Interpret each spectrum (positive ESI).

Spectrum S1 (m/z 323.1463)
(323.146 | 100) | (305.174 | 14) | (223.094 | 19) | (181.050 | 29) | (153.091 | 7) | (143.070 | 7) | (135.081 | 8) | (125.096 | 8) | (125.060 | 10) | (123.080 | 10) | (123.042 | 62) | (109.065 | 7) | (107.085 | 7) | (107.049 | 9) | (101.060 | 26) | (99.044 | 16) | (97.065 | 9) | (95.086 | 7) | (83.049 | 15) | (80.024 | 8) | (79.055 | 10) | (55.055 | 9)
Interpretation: C15H24NaO6+; most likely C15H24O6 as [M+Na]+. No structure assigned. (p = 0.81). RT 2.3 min.
Fragment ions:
55.055: C4H7+
79.055: C6H7+
83.049: C5H7O+
95.086: C7H11+
97.065: C6H9O+
99.044: C5H7O2+
101.060: C5H9O2+
107.049: C7H7O+
107.085: C8H11+
109.065: C7H9O+
123.042: C5H8NaO2+
123.080: C8H11O+
125.060: C7H9O2+ (loss of C8H15NaO4)
125.096: C8H13O+ (loss of C7H11NaO5)
135.081: C9H11O+ (loss of C6H13NaO5)
143.070: C7H11O3+ (loss of C8H13NaO3)
153.091: C9H13O2+ (loss of C6H11NaO4)
181.050: C9H9O4+ (loss of C6H15NaO2)
223.094: C10H16NaO4+ (loss of C5H8O2)
323.146: precursor

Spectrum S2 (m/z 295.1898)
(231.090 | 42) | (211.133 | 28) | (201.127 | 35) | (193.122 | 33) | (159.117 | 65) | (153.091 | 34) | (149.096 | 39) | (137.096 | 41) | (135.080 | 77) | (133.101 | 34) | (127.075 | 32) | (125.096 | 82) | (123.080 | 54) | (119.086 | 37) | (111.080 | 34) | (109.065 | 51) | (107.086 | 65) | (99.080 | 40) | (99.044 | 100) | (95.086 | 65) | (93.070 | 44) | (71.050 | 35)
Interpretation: C17H27O4+; most likely C17H26O4 as [M+H]+. No structure assigned. (p = 0.82). RT 2.4 min.
Fragment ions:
71.050: C4H7O+
93.070: C7H9+
95.086: C7H11+
99.044: C5H7O2+ (loss of C12H20O2)
99.080: C6H11O+ (loss of C11H16O3)
107.086: C8H11+ (loss of C9H16O4)
109.065: C7H9O+ (loss of C10H18O3)
111.080: C7H11O+ (loss of C10H16O3)
119.086: C9H11+ (loss of C8H16O4)
123.080: C8H11O+ (loss of C9H16O3)
125.096: C8H13O+ (loss of C9H14O3)
127.075: C7H11O2+ (loss of C10H16O2)
133.101: C10H13+ (loss of C7H14O4)
135.080: C9H11O+ (loss of C8H16O3)
137.096: C9H13O+ (loss of C8H14O3)
149.096: C10H13O+ (loss of C7H14O3)
153.091: C9H13O2+ (loss of C8H14O2)
159.117: C12H15+ (loss of C5H12O4)
193.122: C12H17O2+ (loss of C5H10O2)
201.127: C14H17O+ (loss of C3H10O3)
211.133: C12H19O3+ (loss of C5H8O)

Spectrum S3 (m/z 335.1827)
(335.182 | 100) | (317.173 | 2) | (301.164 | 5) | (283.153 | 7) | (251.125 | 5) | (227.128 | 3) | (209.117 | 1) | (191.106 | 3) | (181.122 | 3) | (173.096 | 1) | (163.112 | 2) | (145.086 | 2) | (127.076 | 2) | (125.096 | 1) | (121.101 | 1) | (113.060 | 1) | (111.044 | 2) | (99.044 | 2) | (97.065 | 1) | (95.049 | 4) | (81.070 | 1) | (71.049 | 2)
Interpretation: C17H28NaO5+; most likely C17H28O5 as [M+Na]+. No structure assigned. A better scan would help confirm this. (p = 0.71). RT 2.4 min.
Fragment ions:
71.049: C4H7O+
81.070: C6H9+
95.049: C6H7O+
97.065: C6H9O+
99.044: C5H7O2+
111.044: C6H7O2+
113.060: C6H9O2+
121.101: C9H13+
125.096: C8H13O+
127.076: C7H11O2+
145.086: C7H13O3+ (loss of C10H15NaO2)
163.112: C11H15O+ (loss of C6H13NaO4)
173.096: C12H13O+ (loss of C5H15NaO4)
181.122: C11H17O2+ (loss of C6H11NaO3)
191.106: C12H15O2+ (loss of C5H13NaO3)
209.117: C12H17O3+ (loss of C5H11NaO2)
227.128: C12H19O4+ (loss of C5H9NaO)
251.125: C12H20NaO4+ (loss of C5H8O)
317.173: C17H26NaO4+ (loss of H2O)
335.182: precursor

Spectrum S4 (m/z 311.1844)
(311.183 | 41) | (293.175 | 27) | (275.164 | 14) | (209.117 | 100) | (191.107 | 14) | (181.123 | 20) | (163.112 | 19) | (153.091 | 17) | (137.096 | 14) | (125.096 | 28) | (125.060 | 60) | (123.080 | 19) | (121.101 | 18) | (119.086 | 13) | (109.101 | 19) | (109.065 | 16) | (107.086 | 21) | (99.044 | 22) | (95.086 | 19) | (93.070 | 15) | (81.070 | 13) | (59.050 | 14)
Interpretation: Ion formula probably C17H27O5+. A better scan would help confirm this. (p = 0.76). RT 2.4 min.
Fragment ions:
59.050: C3H7O+
81.070: C6H9+
93.070: C7H9+
95.086: C7H11+
99.044: C5H7O2+
107.086: C8H11+
109.065: C7H9O+
109.101: C8H13+
119.086: C9H11+ (loss of C8H16O5)
121.101: C9H13+ (loss of C8H14O5)
123.080: C8H11O+ (loss of C9H16O4)
125.060: C7H9O2+ (loss of C10H18O3)
125.096: C8H13O+ (loss of C9H14O4)
137.096: C9H13O+ (loss of C8H14O4)
153.091: C9H13O2+ (loss of C8H14O3)
163.112: C11H15O+ (loss of C6H12O4)
181.123: C11H17O2+ (loss of C6H10O3)
191.107: C12H15O2+ (loss of C5H12O3)
209.117: C12H17O3+ (loss of C5H10O2)
275.164: C17H23O3+ (loss of 2 H2O)
293.175: C17H25O4+ (loss of H2O)
311.183: precursor

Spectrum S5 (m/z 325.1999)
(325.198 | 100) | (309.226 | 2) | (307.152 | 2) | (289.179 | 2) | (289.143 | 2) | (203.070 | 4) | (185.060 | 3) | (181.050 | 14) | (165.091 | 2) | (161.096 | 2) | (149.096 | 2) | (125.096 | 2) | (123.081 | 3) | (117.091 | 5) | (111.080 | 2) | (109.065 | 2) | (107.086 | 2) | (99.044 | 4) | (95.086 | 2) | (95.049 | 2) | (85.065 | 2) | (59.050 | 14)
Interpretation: Composition C18H29O5+; not identified further. A better scan would help confirm this. (p = 0.96). RT 2.4 min.
Fragment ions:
59.050: C3H7O+
85.065: C5H9O+
95.049: C6H7O+
95.086: C7H11+
99.044: C5H7O2+
107.086: C8H11+
109.065: C7H9O+
111.080: C7H11O+
117.091: C6H13O2+
123.081: C8H11O+
125.096: C8H13O+
149.096: C10H13O+ (loss of C8H16O4)
161.096: C11H13O+ (loss of C7H16O4)
165.091: C10H13O2+ (loss of C8H16O3)
181.050: C9H9O4+ (loss of C9H20O)
289.179: C18H25O3+ (loss of 2 H2O)
325.198: precursor

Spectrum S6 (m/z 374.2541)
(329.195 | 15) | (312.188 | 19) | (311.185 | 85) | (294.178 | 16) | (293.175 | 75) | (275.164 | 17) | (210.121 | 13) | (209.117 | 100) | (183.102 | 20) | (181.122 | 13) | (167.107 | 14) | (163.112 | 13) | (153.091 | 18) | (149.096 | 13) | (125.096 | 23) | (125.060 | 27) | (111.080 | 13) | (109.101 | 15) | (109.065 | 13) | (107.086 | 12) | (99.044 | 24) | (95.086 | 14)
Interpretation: C19H36NO6+; most likely C19H32O6 as [M+NH4]+. No structure assigned. (p = 0.86). RT 2.4 min.
Fragment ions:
95.086: C7H11+
99.044: C5H7O2+
107.086: C8H11+
109.065: C7H9O+
109.101: C8H13+
111.080: C7H11O+
125.060: C7H9O2+
125.096: C8H13O+
149.096: C10H13O+
153.091: C9H13O2+
163.112: C11H15O+
167.107: C10H15O2+
181.122: C11H17O2+ (loss of C8H19NO4)
183.102: C10H15O3+ (loss of C9H21NO3)
275.164: C17H23O3+ (loss of C2H13NO3)
293.175: C17H25O4+ (loss of C2H11NO2)
311.185: C17H27O5+ (loss of C2H9NO)
329.195: C17H29O6+ (loss of C2H7N)

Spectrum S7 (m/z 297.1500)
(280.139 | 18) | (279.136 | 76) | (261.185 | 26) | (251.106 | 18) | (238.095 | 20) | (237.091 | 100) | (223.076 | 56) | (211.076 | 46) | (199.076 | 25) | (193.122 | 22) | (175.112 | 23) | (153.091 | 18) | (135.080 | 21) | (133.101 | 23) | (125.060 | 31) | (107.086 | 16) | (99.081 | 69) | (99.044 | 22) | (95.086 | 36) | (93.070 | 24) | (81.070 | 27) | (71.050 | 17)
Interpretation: Formula candidates: C19H21O3+ (88% of fragment height). If C19H21O3+: fragments: 279.136 C19H19O2+, 251.106 C17H15O2+, 237.091 C16H13O2+, 223.076 C15H11O2+, 211.076 C14H11O2+, 199.076 C13H11O2+, 193.122 C12H17O2+, 175.112 C12H15O+, 153.091 C9H13O2+, 135.080 C9H11O+, 133.101 C10H13+, 125.060 C7H9O2+, 107.086 C8H11+, 99.081 C6H11O+, 99.044 C5H7O2+, 95.086 C7H11+, 93.070 C7H9+, 81.070 C6H9+, 71.050 C4H7O+. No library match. RT 2.4 min.

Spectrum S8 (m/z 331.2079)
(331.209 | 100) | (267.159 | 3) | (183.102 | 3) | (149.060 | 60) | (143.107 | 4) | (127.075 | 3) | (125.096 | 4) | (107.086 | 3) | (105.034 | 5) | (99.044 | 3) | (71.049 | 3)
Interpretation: Ion formula probably C15H32NaO6+. This ion alone may not settle the call. RT 2.4 min.

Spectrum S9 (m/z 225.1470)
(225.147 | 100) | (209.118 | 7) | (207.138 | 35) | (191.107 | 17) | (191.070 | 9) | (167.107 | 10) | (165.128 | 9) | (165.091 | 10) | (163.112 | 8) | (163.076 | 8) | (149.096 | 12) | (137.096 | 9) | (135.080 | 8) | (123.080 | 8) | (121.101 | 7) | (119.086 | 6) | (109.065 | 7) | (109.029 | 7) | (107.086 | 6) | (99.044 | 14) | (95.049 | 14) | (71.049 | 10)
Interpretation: Formula candidates: C13H21O3+ (95% of fragment height). If C13H21O3+: peaks explained: 209.118 C12H17O3+, 207.138 C13H19O2+, 191.107 C12H15O2+, 167.107 C10H15O2+, 165.128 C11H17O+, 165.091 C10H13O2+, 163.112 C11H15O+, 163.076 C10H11O2+, 149.096 C10H13O+, 137.096 C9H13O+, 135.080 C9H11O+, 123.080 C8H11O+, 121.101 C9H13+, 119.086 C9H11+, 109.065 C7H9O+, 109.029 C6H5O2+, 107.086 C8H11+, 99.044 C5H7O2+, 95.049 C6H7O+, 71.049 C4H7O+. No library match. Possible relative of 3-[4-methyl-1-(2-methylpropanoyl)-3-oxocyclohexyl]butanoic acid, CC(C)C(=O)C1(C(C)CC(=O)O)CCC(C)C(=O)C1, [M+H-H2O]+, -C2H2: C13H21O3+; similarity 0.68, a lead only. RT 2.4 min.

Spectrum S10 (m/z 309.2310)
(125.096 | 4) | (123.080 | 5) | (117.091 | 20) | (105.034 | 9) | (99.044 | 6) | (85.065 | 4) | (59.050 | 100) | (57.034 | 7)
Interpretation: Fragments with one fitting formula: 59.050 C3H7O+, 57.034 C3H5O+. Formula: undetermined. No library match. RT 2.4 min.

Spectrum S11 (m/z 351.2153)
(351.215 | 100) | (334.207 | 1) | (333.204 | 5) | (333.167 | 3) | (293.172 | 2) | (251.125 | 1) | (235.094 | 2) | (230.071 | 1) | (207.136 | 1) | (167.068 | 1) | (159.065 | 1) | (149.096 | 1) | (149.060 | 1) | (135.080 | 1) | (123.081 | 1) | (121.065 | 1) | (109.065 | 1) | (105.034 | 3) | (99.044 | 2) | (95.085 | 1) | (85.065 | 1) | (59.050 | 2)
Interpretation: C18H32NaO5+; most likely C18H32O5 as [M+Na]+. No structure assigned. (p = 0.73). RT 2.4 min.
Fragment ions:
59.050: C3H7O+
85.065: C5H9O+
95.085: C7H11+
99.044: C5H7O2+
105.034: C7H5O+
109.065: C7H9O+
121.065: C8H9O+
123.081: C8H11O+
135.080: C9H11O+
149.060: C9H9O2+
149.096: C10H13O+
159.065: C7H11O4+ (loss of C11H21NaO)
167.068: C7H12NaO3+ (loss of C11H20O2)
207.136: C11H20NaO2+ (loss of C7H12O3)
235.094: C11H16NaO4+ (loss of C7H16O)
251.125: C12H20NaO4+ (loss of C6H12O)
293.172: C15H26NaO4+ (loss of C3H6O)
333.204: C18H30NaO4+ (loss of H2O)
351.215: precursor

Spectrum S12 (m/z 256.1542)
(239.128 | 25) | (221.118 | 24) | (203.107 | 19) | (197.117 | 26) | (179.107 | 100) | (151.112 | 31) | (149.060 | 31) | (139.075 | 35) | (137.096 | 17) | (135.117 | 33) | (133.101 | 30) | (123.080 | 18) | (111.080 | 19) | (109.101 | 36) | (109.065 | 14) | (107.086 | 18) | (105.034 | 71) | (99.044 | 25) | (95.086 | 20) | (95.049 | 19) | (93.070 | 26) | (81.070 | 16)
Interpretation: C13H22NO4+; most likely C13H18O4 as [M+NH4]+. No structure assigned. (p = 0.87). RT 2.4 min.
Fragment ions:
81.070: C6H9+ (loss of C7H13NO4)
93.070: C7H9+ (loss of C6H13NO4)
95.049: C6H7O+ (loss of C7H15NO3)
95.086: C7H11+ (loss of C6H11NO4)
99.044: C5H7O2+ (loss of C8H15NO2)
105.034: C7H5O+ (loss of C6H17NO3)
107.086: C8H11+ (loss of C5H11NO4)
109.065: C7H9O+ (loss of C6H13NO3)
109.101: C8H13+ (loss of C5H9NO4)
111.080: C7H11O+ (loss of C6H11NO3)
123.080: C8H11O+ (loss of C5H11NO3)
133.101: C10H13+ (loss of C3H9NO4)
135.117: C10H15+ (loss of C3H7NO4)
137.096: C9H13O+ (loss of C4H9NO3)
139.075: C8H11O2+ (loss of C5H11NO2)
151.112: C10H15O+ (loss of C3H7NO3)
179.107: C11H15O2+ (loss of C2H7NO2)
197.117: C11H17O3+ (loss of C2H5NO)
203.107: C13H15O2+ (loss of 2 H2O + NH3)
221.118: C13H17O3+ (loss of H2O + NH3)
239.128: C13H19O4+ (loss of NH3)

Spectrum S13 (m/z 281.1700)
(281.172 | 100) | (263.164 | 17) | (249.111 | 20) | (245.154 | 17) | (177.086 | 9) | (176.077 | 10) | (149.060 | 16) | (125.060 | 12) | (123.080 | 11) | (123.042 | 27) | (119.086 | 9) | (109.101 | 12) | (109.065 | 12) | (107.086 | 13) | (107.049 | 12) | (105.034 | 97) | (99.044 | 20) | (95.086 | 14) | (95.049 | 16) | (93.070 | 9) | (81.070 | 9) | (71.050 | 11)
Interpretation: Fragments with one fitting formula: 119.086 C9H11+, 109.101 C8H13+, 107.086 C8H11+, 95.086 C7H11+, 93.070 C7H9+, 81.070 C6H9+. Formula: undetermined. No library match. RT 2.4 min.

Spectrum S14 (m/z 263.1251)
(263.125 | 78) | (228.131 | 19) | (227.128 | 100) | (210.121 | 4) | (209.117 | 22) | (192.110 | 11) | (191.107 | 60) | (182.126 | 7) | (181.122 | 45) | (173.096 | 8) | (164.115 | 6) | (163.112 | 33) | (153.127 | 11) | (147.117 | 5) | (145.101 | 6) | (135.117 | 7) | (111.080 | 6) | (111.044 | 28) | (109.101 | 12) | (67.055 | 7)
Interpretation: C13H20NaO4+; most likely C13H20O4 as [M+Na]+. No structure assigned. A better scan would help confirm this. (p = 0.73). RT 2.5 min.
Fragment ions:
67.055: C5H7+ (loss of C8H13NaO4)
109.101: C8H13+ (loss of C5H7NaO4)
111.044: C6H7O2+ (loss of C7H13NaO2)
111.080: C7H11O+ (loss of C6H9NaO3)
135.117: C10H15+ (loss of C3H5NaO4)
145.101: C11H13+ (loss of C2H7NaO4)
147.117: C11H15+ (loss of C2H5NaO4)
153.127: C10H17O+ (loss of C3H3NaO3)
163.112: C11H15O+ (loss of C2H5NaO3)
173.096: C12H13O+ (loss of CH7NaO3)
181.122: C11H17O2+ (loss of C2H3NaO2)
191.107: C12H15O2+ (loss of CH5NaO2)
209.117: C12H17O3+ (loss of CH3NaO)
227.128: C12H19O4+ (loss of CHNa)
263.125: precursor

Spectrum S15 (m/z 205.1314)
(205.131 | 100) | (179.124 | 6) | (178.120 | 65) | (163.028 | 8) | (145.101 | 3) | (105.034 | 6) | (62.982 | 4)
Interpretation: Ion formula probably C10H18N2NaO+. (p = 0.84). RT 2.5 min.
Fragment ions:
105.034: C7H5O+ (loss of C3H13N2Na)
178.120: C9H17NNaO+ (loss of HCN)
205.131: precursor

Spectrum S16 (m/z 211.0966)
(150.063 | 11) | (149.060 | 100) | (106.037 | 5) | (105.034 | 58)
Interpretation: Tentatively 2-(2-Hydroxyethoxy)ethyl benzoate, O=C(OCCOCCO)c1ccccc1 or a related isomer (C11H14O4, [M+H]+). (p = 0.52). RT 2.5 min.
Ranked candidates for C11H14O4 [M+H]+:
2-(2-Hydroxyethoxy)ethyl benzoate, O=C(OCCOCCO)c1ccccc1: 0.22
something else: 0.78
Fragment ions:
105.034: C7H5O+ (loss of C4H10O3)
149.060: C9H9O2+ (loss of C2H6O2)

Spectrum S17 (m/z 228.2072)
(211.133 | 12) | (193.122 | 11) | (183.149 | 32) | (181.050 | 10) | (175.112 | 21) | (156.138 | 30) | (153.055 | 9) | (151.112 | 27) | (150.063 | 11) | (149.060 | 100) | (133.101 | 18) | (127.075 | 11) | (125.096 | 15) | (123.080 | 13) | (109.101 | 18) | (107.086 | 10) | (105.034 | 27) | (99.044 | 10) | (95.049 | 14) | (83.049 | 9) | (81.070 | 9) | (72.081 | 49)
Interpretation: Ion formula probably C12H26N3O+. A better scan would help confirm this. RT 2.5 min.

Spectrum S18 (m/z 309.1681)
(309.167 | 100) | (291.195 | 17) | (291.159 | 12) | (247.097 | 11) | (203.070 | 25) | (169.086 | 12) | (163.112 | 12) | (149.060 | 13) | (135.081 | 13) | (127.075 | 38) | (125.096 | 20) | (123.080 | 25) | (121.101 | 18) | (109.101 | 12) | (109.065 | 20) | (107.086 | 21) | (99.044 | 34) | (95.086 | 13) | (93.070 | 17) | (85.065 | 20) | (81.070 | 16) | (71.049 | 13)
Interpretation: Ion formula probably C17H25O5+. May be an in-source fragment. (p = 0.80). RT 2.5 min.
Fragment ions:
71.049: C4H7O+
81.070: C6H9+
85.065: C5H9O+
93.070: C7H9+
95.086: C7H11+
99.044: C5H7O2+
107.086: C8H11+
109.065: C7H9O+
109.101: C8H13+
121.101: C9H13+ (loss of C8H12O5)
123.080: C8H11O+ (loss of C9H14O4)
125.096: C8H13O+ (loss of C9H12O4)
127.075: C7H11O2+ (loss of C10H14O3)
135.081: C9H11O+ (loss of C8H14O4)
149.060: C9H9O2+ (loss of C8H16O3)
163.112: C11H15O+ (loss of C6H10O4)
169.086: C9H13O3+ (loss of C8H12O2)
247.097: C14H15O4+ (loss of C3H10O)
291.159: C17H23O4+ (loss of H2O)
309.167: precursor

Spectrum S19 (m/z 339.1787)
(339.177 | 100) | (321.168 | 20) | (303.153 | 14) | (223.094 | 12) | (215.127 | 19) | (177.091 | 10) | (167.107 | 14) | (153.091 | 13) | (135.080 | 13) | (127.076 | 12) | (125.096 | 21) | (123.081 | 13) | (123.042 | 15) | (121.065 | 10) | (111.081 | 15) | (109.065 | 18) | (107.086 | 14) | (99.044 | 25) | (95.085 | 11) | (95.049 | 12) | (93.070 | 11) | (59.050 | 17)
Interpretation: Composition C18H27O6+; not identified further. A better scan would help confirm this. (p = 0.96). RT 2.5 min.
Fragment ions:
59.050: C3H7O+
93.070: C7H9+
95.049: C6H7O+
95.085: C7H11+
99.044: C5H7O2+
107.086: C8H11+
109.065: C7H9O+
111.081: C7H11O+
121.065: C8H9O+
123.081: C8H11O+
125.096: C8H13O+
127.076: C7H11O2+
135.080: C9H11O+
153.091: C9H13O2+ (loss of C9H14O4)
167.107: C10H15O2+ (loss of C8H12O4)
177.091: C11H13O2+ (loss of C7H14O4)
215.127: C11H19O4+ (loss of C7H8O2)
321.168: C18H25O5+ (loss of H2O)
339.177: precursor

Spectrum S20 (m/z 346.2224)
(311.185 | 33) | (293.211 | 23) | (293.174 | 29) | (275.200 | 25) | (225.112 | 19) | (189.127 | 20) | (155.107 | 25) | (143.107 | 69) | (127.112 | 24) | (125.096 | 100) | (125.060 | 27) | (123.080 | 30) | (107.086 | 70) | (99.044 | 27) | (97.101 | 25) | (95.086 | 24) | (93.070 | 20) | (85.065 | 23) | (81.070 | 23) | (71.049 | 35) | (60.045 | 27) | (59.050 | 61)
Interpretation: Ion formula probably C17H32NO6+. (p = 0.88). RT 2.5 min.
Fragment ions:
59.050: C3H7O+
71.049: C4H7O+
81.070: C6H9+
85.065: C5H9O+
93.070: C7H9+
95.086: C7H11+
97.101: C7H13+
99.044: C5H7O2+
107.086: C8H11+
123.080: C8H11O+
125.060: C7H9O2+
125.096: C8H13O+
127.112: C8H15O+
143.107: C8H15O2+
155.107: C9H15O2+ (loss of C8H17NO4)
189.127: C13H17O+ (loss of C4H15NO5)
293.174: C17H25O4+ (loss of 2 H2O + NH3)
311.185: C17H27O5+ (loss of H2O + NH3)

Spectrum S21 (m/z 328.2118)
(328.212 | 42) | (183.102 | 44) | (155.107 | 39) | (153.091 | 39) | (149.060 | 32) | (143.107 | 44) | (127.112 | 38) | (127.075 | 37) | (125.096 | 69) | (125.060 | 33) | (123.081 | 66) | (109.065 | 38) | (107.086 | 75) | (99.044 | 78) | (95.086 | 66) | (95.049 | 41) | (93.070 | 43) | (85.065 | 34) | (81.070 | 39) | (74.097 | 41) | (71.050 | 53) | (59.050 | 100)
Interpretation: Ion formula probably C17H30NO5+. This ion alone may not settle the call. (p = 0.75). RT 2.5 min.
Fragment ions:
59.050: C3H7O+
71.050: C4H7O+
74.097: C4H12N+
81.070: C6H9+
85.065: C5H9O+
93.070: C7H9+
95.049: C6H7O+
95.086: C7H11+
99.044: C5H7O2+
107.086: C8H11+
109.065: C7H9O+
123.081: C8H11O+
125.060: C7H9O2+
125.096: C8H13O+
127.075: C7H11O2+
127.112: C8H15O+
143.107: C8H15O2+ (loss of C9H15NO3)
149.060: C9H9O2+ (loss of C8H21NO3)
153.091: C9H13O2+ (loss of C8H17NO3)
155.107: C9H15O2+ (loss of C8H15NO3)
183.102: C10H15O3+ (loss of C7H15NO2)
328.212: precursor

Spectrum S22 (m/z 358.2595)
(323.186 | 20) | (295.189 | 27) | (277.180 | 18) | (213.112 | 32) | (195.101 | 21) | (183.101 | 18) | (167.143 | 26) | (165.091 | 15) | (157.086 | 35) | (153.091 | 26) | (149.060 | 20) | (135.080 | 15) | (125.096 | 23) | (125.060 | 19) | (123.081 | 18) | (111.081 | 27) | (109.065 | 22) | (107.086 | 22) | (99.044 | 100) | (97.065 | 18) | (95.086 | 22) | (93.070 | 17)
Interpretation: C19H36NO5+; most likely C19H32O5 as [M+NH4]+. No structure assigned. (p = 0.85). RT 2.5 min.
Fragment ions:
93.070: C7H9+
95.086: C7H11+
97.065: C6H9O+
99.044: C5H7O2+
107.086: C8H11+
109.065: C7H9O+
111.081: C7H11O+
123.081: C8H11O+
125.060: C7H9O2+
125.096: C8H13O+
135.080: C9H11O+
149.060: C9H9O2+
153.091: C9H13O2+
157.086: C8H13O3+
165.091: C10H13O2+ (loss of C9H23NO3)
167.143: C11H19O+ (loss of C8H17NO4)
183.101: C10H15O3+ (loss of C9H21NO2)
195.101: C11H15O3+ (loss of C8H21NO2)
213.112: C11H17O4+ (loss of C8H19NO)
277.180: C17H25O3+ (loss of C2H11NO2)
295.189: C17H27O4+ (loss of C2H9NO)

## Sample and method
Source: Homo sapiens
Acquired on: Q Exactive
Material: arm skin swab
Extract: ethanol-water (9:1)
Time: day 7
Method: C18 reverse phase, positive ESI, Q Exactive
Tags: SEED, untargeted metabolomics, fecal
